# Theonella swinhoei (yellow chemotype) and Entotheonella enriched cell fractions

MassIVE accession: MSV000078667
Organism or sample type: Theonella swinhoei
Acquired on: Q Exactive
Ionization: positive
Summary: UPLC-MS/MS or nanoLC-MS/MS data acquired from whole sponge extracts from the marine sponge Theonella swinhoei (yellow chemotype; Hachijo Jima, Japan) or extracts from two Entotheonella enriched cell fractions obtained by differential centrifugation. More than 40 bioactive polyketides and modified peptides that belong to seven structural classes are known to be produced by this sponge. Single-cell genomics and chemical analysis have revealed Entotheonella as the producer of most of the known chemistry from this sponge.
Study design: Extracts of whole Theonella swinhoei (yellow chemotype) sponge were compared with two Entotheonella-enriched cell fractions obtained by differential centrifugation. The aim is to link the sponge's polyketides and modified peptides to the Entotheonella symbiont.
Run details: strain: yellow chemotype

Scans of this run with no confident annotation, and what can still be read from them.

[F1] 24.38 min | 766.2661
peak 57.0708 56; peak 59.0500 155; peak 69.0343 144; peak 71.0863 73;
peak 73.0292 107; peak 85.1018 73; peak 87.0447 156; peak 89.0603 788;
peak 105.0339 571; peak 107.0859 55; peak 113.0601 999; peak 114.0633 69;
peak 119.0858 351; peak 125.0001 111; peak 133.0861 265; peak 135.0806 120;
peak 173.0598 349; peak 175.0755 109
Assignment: By mass alone: 89.0603 C4H9O2+, 87.0447 C4H7O2+, 85.1018 C6H13+, 73.0292 C3H5O2+, 71.0863 C5H11+, 59.0500 C3H7O+, 57.0708 C4H9+. Possible markers: 89.0603 (polyethylene glycol unit). No formula scored well. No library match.

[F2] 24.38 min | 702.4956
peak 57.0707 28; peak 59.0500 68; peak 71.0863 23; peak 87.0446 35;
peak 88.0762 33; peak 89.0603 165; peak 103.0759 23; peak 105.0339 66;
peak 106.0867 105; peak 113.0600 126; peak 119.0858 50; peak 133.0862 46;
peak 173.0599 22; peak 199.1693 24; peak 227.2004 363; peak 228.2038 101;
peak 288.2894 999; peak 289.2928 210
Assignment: By mass alone: 106.0867 C4H12NO2+, 89.0603 C4H9O2+, 59.0500 C3H7O+. Possible markers: 89.0603 (polyethylene glycol unit). Candidate ion formulas, none certain: C41H68NO8+ (score 0.11, explains 95%). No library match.

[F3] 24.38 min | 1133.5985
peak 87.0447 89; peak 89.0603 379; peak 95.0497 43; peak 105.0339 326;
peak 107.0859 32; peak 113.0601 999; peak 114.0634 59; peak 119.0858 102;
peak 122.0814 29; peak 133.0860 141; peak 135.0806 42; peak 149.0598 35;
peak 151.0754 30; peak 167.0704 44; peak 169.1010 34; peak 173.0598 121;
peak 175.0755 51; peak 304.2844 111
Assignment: By mass alone: 89.0603 C4H9O2+, 87.0447 C4H7O2+. Possible markers: 89.0603 (polyethylene glycol unit). No formula scored well. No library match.

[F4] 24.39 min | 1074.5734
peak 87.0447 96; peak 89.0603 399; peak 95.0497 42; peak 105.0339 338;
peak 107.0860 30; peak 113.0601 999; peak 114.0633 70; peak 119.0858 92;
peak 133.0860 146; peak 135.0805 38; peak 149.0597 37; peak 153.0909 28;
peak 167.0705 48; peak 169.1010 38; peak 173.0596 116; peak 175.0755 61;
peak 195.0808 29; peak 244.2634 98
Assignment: By mass alone: 89.0603 C4H9O2+, 87.0447 C4H7O2+. Possible markers: 89.0603 (polyethylene glycol unit). No formula scored well. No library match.

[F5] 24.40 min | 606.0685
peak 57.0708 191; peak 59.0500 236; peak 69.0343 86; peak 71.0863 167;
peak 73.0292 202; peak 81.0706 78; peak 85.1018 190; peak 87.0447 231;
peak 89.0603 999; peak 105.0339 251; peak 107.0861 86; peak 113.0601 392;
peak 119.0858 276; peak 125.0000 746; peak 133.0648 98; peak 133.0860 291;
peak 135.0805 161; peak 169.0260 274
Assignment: By mass alone: 89.0603 C4H9O2+, 87.0447 C4H7O2+, 85.1018 C6H13+, 81.0706 C6H9+, 73.0292 C3H5O2+, 71.0863 C5H11+, 59.0500 C3H7O+, 57.0708 C4H9+. Possible markers: 89.0603 (polyethylene glycol unit). No formula scored well. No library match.

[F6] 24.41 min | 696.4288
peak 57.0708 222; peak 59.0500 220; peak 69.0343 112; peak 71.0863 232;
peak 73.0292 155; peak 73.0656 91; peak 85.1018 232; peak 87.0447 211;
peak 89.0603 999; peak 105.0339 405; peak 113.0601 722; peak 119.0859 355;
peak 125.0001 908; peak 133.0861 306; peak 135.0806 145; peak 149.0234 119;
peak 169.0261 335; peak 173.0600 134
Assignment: By mass alone: 89.0603 C4H9O2+, 87.0447 C4H7O2+, 85.1018 C6H13+, 73.0292 C3H5O2+, 71.0863 C5H11+, 59.0500 C3H7O+, 57.0708 C4H9+. Possible markers: 89.0603 (polyethylene glycol unit). No formula scored well. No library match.

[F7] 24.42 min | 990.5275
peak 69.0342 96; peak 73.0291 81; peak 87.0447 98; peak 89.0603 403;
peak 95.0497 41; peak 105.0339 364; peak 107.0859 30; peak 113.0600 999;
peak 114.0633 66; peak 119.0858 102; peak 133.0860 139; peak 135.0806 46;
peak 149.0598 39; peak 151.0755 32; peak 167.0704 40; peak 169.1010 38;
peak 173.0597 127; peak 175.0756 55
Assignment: Best ion formula, uncertain: C48H80NO20+.
Peak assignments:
- m/z 175.0756 C11H11O2+
- m/z 135.0806 C9H11O+
- m/z 119.0858 C9H11+
- m/z 113.0600 C6H9O2+
- m/z 105.0339 C7H5O+
- m/z 95.0497 C6H7O+
- m/z 89.0603 C4H9O2+
- m/z 87.0447 C4H7O2+
- m/z 73.0291 C3H5O2+
- m/z 69.0342 C4H5O+

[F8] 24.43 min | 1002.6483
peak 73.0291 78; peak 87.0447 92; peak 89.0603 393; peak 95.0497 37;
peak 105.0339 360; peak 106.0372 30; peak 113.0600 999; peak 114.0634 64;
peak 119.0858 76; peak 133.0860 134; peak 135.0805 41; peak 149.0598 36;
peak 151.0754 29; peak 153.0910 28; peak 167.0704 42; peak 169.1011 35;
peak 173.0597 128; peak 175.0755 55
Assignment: By mass alone: 89.0603 C4H9O2+, 87.0447 C4H7O2+, 73.0291 C3H5O2+. Possible markers: 89.0603 (polyethylene glycol unit). No formula scored well. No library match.

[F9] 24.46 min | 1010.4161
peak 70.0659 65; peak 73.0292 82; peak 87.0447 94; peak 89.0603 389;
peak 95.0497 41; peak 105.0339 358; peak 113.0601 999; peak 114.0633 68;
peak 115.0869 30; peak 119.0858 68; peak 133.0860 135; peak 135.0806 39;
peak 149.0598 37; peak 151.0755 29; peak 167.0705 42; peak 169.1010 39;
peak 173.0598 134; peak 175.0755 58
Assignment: By mass alone: 89.0603 C4H9O2+, 87.0447 C4H7O2+, 73.0292 C3H5O2+, 70.0659 C4H8N+. Possible markers: 89.0603 (polyethylene glycol unit). No formula scored well. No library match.

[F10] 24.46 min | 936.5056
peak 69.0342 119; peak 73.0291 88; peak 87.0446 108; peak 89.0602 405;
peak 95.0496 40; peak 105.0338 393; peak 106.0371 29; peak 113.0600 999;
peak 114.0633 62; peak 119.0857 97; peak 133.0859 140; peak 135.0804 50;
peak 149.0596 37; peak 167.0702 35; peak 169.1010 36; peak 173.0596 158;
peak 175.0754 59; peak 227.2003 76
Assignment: By mass alone: 89.0602 C4H9O2+, 87.0446 C4H7O2+, 73.0291 C3H5O2+. Possible markers: 89.0602 (polyethylene glycol unit). No formula scored well. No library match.

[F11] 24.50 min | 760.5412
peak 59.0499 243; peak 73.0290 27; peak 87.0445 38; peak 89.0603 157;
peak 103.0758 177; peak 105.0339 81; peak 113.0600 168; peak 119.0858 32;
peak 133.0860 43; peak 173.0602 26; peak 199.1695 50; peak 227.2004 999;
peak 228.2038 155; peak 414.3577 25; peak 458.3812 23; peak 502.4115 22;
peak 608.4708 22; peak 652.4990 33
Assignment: Tentatively CCCCCCCCCCCC(=O)OCCOCCOCCOCCOCCOCCOCCOCCOCCOCCOCCOCCOC or a related isomer (C37H74O14, [M+NH4]+). Class: Fatty Acyls.
Possible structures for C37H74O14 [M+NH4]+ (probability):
- CCCCCCCCCCCC(=O)OCCOCCOCCOCCOCCOCCOCCOCCOCCOCCOCCOCCOC, p=0.67
- something else, p=0.33
Peak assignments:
- m/z 227.2004 C14H27O2+
- m/z 199.1695 C12H23O2+
- m/z 113.0600 C6H9O2+
- m/z 105.0339 C7H5O+
- m/z 103.0758 C5H11O2+
- m/z 89.0603 C4H9O2+
- m/z 59.0499 C3H7O+

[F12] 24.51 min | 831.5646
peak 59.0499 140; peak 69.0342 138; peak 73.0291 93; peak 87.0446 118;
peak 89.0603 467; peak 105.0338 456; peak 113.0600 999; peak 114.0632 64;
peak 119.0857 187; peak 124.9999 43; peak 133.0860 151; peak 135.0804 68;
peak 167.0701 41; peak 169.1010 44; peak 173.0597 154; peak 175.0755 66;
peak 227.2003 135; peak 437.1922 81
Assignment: By mass alone: 89.0603 C4H9O2+, 87.0446 C4H7O2+, 73.0291 C3H5O2+, 59.0499 C3H7O+. Possible markers: 89.0603 (polyethylene glycol unit). No formula scored well. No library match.

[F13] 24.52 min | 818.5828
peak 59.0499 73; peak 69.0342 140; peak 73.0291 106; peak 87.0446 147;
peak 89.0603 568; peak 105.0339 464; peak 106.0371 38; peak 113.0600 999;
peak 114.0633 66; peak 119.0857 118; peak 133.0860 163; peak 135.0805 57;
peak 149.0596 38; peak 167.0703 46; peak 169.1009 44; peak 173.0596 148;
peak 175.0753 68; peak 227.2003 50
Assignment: By mass alone: 89.0603 C4H9O2+, 87.0446 C4H7O2+, 73.0291 C3H5O2+, 59.0499 C3H7O+. Possible markers: 89.0603 (polyethylene glycol unit). No formula scored well. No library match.

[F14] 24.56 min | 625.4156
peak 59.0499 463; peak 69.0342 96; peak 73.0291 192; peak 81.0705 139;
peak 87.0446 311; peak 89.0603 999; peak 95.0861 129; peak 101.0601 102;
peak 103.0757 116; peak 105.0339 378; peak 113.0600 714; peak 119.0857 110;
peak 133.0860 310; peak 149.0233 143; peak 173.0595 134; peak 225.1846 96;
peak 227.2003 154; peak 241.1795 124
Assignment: By mass alone: 89.0603 C4H9O2+, 87.0446 C4H7O2+, 73.0291 C3H5O2+, 59.0499 C3H7O+. Possible markers: 89.0603 (polyethylene glycol unit). Candidate ion formulas, none certain: C31H61O12+ (score 0.15, explains 100%). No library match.

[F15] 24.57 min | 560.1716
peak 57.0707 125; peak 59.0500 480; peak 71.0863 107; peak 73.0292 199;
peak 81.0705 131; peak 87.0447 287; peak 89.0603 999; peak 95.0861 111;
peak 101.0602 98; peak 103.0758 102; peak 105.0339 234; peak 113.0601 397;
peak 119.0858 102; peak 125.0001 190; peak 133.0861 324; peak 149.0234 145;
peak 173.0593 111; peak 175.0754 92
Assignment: By mass alone: 89.0603 C4H9O2+, 87.0447 C4H7O2+, 81.0705 C6H9+, 73.0292 C3H5O2+, 71.0863 C5H11+, 59.0500 C3H7O+, 57.0707 C4H9+. Possible markers: 89.0603 (polyethylene glycol unit). Candidate ion formulas, none certain: C34H26NO7+ (score 0.16, explains 95%). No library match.

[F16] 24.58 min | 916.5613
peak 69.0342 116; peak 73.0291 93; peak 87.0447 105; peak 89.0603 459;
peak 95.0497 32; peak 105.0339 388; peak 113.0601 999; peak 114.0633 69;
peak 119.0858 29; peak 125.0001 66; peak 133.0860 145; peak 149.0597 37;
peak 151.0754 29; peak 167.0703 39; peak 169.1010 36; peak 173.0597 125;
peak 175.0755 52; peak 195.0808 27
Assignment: By mass alone: 89.0603 C4H9O2+, 87.0447 C4H7O2+, 73.0291 C3H5O2+. Possible markers: 89.0603 (polyethylene glycol unit). No formula scored well. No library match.

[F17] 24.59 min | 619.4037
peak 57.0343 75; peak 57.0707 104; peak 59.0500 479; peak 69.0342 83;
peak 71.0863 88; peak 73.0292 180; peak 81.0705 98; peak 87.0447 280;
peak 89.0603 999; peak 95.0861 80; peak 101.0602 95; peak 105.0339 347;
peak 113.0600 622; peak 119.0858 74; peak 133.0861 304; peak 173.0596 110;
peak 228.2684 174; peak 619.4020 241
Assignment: By mass alone: 89.0603 C4H9O2+, 87.0447 C4H7O2+, 81.0705 C6H9+, 73.0292 C3H5O2+, 71.0863 C5H11+, 59.0500 C3H7O+, 57.0707 C4H9+, 57.0343 C3H5O+. Possible markers: 89.0603 (polyethylene glycol unit). Candidate ion formulas, none certain: C32H59O11+ (score 0.22, explains 95%). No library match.

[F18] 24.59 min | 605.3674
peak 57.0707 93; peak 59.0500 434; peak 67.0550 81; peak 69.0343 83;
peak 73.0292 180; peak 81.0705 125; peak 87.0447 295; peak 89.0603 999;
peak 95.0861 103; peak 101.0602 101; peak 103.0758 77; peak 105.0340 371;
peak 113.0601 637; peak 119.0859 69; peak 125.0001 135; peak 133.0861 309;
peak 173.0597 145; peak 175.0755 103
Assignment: By mass alone: 89.0603 C4H9O2+, 87.0447 C4H7O2+, 81.0705 C6H9+, 73.0292 C3H5O2+, 67.0550 C5H7+, 59.0500 C3H7O+, 57.0707 C4H9+. Possible markers: 89.0603 (polyethylene glycol unit). Candidate ion formulas, none certain: C34H53O9+ (score 0.17, explains 96%). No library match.

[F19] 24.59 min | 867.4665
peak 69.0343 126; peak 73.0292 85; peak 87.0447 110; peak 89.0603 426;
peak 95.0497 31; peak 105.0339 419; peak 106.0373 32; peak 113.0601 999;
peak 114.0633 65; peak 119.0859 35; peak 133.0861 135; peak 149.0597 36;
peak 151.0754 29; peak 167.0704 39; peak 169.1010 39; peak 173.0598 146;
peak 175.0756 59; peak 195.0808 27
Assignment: By mass alone: 89.0603 C4H9O2+, 87.0447 C4H7O2+, 73.0292 C3H5O2+. Possible markers: 89.0603 (polyethylene glycol unit). No formula scored well. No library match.

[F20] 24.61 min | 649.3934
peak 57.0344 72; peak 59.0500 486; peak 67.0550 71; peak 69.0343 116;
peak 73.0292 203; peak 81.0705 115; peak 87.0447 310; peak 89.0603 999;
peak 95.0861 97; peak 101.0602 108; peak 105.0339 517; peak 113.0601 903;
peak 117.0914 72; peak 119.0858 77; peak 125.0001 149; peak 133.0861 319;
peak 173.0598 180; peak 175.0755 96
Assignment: Tentatively CCCCCCCCCCCC(=O)OCCOCCOCCOCCOCCOCCOCCOCCOCCOC or a related isomer (C31H62O11, [M+K]+). This ion alone may not settle the call.
Peak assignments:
- m/z 175.0755 C11H11O2+
- m/z 125.0001 C4H6KO2+
- m/z 119.0858 C9H11+
- m/z 117.0914 C6H13O2+
- m/z 113.0601 C6H9O2+
- m/z 105.0339 C7H5O+
- m/z 101.0602 C5H9O2+
- m/z 95.0861 C7H11+
- m/z 89.0603 C4H9O2+
- m/z 87.0447 C4H7O2+
- m/z 81.0705 C6H9+
- m/z 73.0292 C3H5O2+
- m/z 69.0343 C4H5O+
- m/z 67.0550 C5H7+
- m/z 59.0500 C3H7O+
- m/z 57.0344 C3H5O+

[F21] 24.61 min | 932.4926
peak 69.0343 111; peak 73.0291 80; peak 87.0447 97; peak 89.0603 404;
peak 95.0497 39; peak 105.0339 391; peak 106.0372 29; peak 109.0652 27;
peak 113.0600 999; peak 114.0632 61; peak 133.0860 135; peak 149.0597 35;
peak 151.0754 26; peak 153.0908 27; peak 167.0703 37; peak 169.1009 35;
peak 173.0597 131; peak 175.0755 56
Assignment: By mass alone: 89.0603 C4H9O2+, 87.0447 C4H7O2+, 73.0291 C3H5O2+. Possible markers: 89.0603 (polyethylene glycol unit). No formula scored well. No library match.

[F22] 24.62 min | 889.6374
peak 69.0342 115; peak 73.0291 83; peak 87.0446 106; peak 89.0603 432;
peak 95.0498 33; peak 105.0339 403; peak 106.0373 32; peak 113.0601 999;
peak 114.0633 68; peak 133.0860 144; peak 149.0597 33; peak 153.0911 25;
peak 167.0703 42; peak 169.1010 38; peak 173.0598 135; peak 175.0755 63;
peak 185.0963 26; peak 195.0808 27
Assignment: By mass alone: 89.0603 C4H9O2+, 87.0446 C4H7O2+, 73.0291 C3H5O2+. Possible markers: 89.0603 (polyethylene glycol unit). No formula scored well. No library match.

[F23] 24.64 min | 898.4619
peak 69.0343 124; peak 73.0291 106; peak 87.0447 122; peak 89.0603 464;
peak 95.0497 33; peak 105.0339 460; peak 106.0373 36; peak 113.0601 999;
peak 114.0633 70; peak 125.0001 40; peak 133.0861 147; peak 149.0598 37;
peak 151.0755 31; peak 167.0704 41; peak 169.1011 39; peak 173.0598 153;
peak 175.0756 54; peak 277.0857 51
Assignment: By mass alone: 89.0603 C4H9O2+, 87.0447 C4H7O2+, 73.0291 C3H5O2+. Possible markers: 89.0603 (polyethylene glycol unit). No formula scored well. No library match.

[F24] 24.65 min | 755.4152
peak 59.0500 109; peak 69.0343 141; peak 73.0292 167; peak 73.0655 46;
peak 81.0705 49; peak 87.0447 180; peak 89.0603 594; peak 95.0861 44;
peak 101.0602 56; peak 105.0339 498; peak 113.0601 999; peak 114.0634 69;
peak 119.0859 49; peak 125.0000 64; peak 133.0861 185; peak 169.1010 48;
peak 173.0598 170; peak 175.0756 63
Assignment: By mass alone: 89.0603 C4H9O2+, 87.0447 C4H7O2+, 73.0292 C3H5O2+, 59.0500 C3H7O+. Possible markers: 89.0603 (polyethylene glycol unit). No formula scored well. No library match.

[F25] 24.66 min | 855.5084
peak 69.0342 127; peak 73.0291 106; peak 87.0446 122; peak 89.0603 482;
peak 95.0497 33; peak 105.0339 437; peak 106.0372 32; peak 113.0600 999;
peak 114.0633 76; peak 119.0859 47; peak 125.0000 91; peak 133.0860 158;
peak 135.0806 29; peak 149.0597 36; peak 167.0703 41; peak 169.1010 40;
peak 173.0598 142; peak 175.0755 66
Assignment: By mass alone: 89.0603 C4H9O2+, 87.0446 C4H7O2+, 73.0291 C3H5O2+. Possible markers: 89.0603 (polyethylene glycol unit). No formula scored well. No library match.
